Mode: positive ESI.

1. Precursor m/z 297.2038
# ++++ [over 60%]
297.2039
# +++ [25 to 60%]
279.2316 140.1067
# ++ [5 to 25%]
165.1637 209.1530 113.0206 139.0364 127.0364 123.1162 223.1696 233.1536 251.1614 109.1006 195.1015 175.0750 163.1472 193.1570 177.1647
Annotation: Losses from the precursor: C2H6O to 251.1614. Small ions: 123.1162 C9H15+, 109.1006 C8H13+. Formula: undetermined. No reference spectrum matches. Elutes at 724 s.

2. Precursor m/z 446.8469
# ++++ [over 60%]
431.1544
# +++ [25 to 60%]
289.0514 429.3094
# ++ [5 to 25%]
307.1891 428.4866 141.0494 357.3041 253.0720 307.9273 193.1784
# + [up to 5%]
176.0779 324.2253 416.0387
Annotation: Likely inorganic or metal-containing ion. This scan alone may not settle the call. Elutes at 207 s.

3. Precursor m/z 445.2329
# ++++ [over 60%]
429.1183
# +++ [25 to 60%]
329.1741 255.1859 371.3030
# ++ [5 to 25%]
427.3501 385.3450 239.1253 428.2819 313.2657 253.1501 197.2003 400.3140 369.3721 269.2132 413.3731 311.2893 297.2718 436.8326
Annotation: Ion formula probably C24H33N2O6+. Another ion of the same compound would help confirm this. Some main peaks are unassigned, so the spectrum may be mixed. Elutes at 386 s.

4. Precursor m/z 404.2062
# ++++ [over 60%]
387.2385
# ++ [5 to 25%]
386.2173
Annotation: Ion formula probably C22H30NO6+. This scan alone may not settle the call. Some main peaks are unassigned, so the spectrum may be mixed. Elutes at 462 s.

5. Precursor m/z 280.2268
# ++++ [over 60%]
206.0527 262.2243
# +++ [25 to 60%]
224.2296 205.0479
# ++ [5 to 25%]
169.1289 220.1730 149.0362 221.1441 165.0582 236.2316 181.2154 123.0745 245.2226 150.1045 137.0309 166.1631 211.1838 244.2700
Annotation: Ion formula probably C17H30NO2+. Some main peaks are unassigned, so the spectrum may be mixed. Elutes at 754 s.

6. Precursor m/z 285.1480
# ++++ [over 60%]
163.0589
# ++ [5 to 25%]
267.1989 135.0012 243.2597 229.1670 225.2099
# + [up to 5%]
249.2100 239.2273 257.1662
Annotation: Composition C18H21O3+; not identified further. This scan alone may not settle the call. Some main peaks are unassigned, so the spectrum may be mixed. Elutes at 659 s.

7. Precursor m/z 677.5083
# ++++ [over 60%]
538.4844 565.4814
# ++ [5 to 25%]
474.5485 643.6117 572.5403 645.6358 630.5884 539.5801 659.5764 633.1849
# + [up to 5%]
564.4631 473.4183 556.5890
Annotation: Tentative formulas, best first: C39H69N2O7+, score 0.32. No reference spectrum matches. Elutes at 784 s.

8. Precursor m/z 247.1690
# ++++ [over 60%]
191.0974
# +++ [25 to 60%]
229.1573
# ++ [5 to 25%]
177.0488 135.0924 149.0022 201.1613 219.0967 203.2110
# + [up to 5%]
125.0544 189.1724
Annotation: Composition C16H23O2+; not identified further. This scan alone may not settle the call. Some main peaks are unassigned, so the spectrum may be mixed. Elutes at 562 s.

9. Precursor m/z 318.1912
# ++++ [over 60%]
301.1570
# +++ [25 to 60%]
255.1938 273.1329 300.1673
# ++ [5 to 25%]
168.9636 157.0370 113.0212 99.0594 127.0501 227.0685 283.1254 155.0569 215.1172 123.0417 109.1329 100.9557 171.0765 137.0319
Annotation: Composition C15H28NO6+; not identified further. This scan alone may not settle the call. Some main peaks are unassigned, so the spectrum may be mixed. Elutes at 317 s.

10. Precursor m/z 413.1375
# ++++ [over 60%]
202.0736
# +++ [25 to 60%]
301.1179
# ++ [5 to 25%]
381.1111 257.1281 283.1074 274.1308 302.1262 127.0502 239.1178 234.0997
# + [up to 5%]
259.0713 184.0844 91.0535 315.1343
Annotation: Losses from the precursor: CH4O to 381.1111. Tentative formulas, best first: C18H25N2O7S+, score 0.60. Top candidate: [M+H]+ of C18H24N2O7S. Assuming C18H25N2O7S+: peaks explained: 381.1111 C17H21N2O6S+, 315.1343 C17H19N2O4+, 301.1179 C16H17N2O4+, 283.1074 C16H15N2O3+, 259.0713 C13H11N2O4+, 257.1281 C15H17N2O2+, 239.1178 C15H15N2O+, 127.0502 C5H7N2O2+, 91.0535 C7H7+. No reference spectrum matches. Elutes at 171 s.

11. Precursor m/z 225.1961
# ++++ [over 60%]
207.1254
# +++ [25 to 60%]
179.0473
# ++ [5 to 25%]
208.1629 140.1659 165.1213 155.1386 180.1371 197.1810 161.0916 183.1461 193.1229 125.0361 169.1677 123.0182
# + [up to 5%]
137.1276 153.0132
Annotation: Ion formula probably C13H25N2O+. This scan alone may not settle the call. Some main peaks are unassigned, so the spectrum may be mixed. Elutes at 239 s.

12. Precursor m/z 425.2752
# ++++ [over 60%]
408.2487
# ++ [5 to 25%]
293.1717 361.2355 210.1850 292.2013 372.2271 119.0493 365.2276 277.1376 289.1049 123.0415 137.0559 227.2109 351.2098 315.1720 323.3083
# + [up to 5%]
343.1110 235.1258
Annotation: Losses from the precursor: NH3 to 408.2487. Tentative formulas, best first: C21H37N4O5+, score 0.93. Assuming C21H37N4O5+: fragments: 408.2487 C21H34N3O5+, 372.2271 C21H30N3O3+, 292.2013 C16H26N3O2+, 227.2109 C13H27N2O+, 210.1850 C13H24NO+, 137.0559 C3H9N2O4+, 119.0493 C8H7O+. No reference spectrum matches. Elutes at 412 s.

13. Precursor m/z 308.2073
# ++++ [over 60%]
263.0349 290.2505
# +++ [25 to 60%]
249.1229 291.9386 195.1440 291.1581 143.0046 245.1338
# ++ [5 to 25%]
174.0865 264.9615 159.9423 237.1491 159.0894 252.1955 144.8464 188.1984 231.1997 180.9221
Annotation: Formula: undetermined. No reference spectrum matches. Elutes at 222 s.

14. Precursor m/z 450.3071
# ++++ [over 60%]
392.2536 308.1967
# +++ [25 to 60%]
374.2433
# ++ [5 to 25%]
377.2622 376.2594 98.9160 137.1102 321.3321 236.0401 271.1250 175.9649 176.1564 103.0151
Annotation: Formula: undetermined. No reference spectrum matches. Elutes at 619 s.

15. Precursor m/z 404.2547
# ++++ [over 60%]
376.2593 [C21H34N3O3+ loss of CO]
# ++ [5 to 25%]
292.2020 [C16H26N3O2+ loss of C6H8O2] 404.2497 [C22H34N3O4+ (precursor)] 302.1853 [C17H24N3O2+ loss of C5H10O2]
# + [up to 5%]
320.1961 [C17H26N3O3+ loss of C5H8O]
Annotation: Ion formula probably C22H34N3O4+. Elutes at 606 s.

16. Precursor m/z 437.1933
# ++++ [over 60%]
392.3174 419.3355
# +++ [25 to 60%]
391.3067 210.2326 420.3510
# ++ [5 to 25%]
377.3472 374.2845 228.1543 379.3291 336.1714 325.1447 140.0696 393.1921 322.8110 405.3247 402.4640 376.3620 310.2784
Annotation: Ion formula probably C24H30NaO6+. Some main peaks are unassigned, so the spectrum may be mixed. Elutes at 559 s.

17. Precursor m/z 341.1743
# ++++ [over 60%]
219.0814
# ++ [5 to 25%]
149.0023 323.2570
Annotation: Composition C21H25O4+; not identified further. This scan alone may not settle the call. Some main peaks are unassigned, so the spectrum may be mixed. Elutes at 678 s.

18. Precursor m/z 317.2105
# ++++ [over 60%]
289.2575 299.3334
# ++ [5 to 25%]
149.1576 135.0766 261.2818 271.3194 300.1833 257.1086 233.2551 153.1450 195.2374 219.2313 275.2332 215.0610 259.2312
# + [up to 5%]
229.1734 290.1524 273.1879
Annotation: Composition C20H29O3+; not identified further. This scan alone may not settle the call. Some main peaks are unassigned, so the spectrum may be mixed. Elutes at 783 s.

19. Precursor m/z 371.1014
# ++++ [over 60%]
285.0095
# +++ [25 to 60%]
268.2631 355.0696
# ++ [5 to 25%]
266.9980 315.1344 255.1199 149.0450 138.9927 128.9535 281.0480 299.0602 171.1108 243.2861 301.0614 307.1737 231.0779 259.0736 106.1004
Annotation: Likely siloxane background ion. Elutes at 773 s.

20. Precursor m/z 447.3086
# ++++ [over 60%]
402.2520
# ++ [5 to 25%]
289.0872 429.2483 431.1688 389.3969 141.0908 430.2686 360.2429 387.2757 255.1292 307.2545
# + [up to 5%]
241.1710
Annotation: Losses from the precursor: C2H7N to 402.2520. Small ions: 141.0908 C8H13O2+. Formula: undetermined. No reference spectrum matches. Elutes at 407 s.

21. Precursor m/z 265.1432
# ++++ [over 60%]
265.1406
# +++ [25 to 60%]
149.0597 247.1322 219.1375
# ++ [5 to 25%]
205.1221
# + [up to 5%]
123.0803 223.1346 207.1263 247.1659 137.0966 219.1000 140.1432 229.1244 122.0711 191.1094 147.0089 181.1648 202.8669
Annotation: Losses from the precursor: H2O to 247.1322, CH2O2 to 219.1375, C2H4O2 to 205.1221. Tentative formulas, best first: C15H21O4+, score 0.95. Top candidate: [M+H]+ of C15H20O4. Assuming C15H21O4+: peaks explained: 247.1322 C15H19O3+, 219.1375 C14H19O2+, 205.1221 C13H17O2+, 149.0597 C9H9O2+, 137.0966 C9H13O+, 123.0803 C8H11O+. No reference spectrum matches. Elutes at 247 s.

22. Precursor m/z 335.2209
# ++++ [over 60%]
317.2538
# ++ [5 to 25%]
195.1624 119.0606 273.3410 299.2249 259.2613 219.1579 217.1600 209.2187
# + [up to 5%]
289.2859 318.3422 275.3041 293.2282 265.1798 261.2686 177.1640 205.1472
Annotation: Composition C20H31O4+; not identified further. This scan alone may not settle the call. Some main peaks are unassigned, so the spectrum may be mixed. Elutes at 731 s.

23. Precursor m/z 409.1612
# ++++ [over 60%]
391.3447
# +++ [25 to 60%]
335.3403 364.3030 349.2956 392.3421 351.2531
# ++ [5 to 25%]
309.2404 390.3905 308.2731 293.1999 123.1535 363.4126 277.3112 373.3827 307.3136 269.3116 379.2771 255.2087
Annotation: Ion formula probably C22H26NaO6+. Another ion of the same compound would help confirm this. Elutes at 461 s.

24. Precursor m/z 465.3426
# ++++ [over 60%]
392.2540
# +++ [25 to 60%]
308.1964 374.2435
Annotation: Tentative formulas, best first: C25H45N4O4+, score 0.40. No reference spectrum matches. Elutes at 656 s.

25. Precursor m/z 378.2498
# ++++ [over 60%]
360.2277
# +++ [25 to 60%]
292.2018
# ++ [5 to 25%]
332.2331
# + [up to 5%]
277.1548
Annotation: Ion formula probably C19H32N5O3+. Another ion of the same compound would help confirm this. Some main peaks are unassigned, so the spectrum may be mixed. Elutes at 367 s.

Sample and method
Sample origin: Homo sapiens
MS platform: LTQ Orbitrap Velos
Treatment: mock infection (no virus)
Time: 0 h
Material: primary lung fibroblasts
Method: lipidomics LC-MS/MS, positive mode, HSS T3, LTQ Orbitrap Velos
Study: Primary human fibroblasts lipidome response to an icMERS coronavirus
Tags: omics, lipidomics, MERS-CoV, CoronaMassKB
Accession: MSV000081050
